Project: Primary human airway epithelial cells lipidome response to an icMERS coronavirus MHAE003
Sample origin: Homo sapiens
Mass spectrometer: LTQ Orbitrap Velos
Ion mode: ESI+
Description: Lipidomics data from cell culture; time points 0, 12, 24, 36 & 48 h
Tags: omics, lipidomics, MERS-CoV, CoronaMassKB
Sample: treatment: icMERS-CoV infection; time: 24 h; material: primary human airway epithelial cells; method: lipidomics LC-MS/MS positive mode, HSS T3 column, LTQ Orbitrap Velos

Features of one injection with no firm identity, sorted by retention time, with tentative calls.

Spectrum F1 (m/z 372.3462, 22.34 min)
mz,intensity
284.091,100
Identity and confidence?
Tentative composition C22H46NO3+. Much of the strong signal is not assigned to this ion.

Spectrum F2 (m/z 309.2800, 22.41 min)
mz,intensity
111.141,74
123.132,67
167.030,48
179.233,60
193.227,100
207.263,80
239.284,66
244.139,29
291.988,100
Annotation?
Composition C20H37O2+; not identified further. This scan alone may not settle the call. Much of the strong signal is not assigned to this ion.

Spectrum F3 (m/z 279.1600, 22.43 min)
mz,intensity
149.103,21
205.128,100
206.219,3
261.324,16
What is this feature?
Composition C16H23O4+; not identified further. This scan alone may not settle the call. Much of the strong signal is not assigned to this ion.
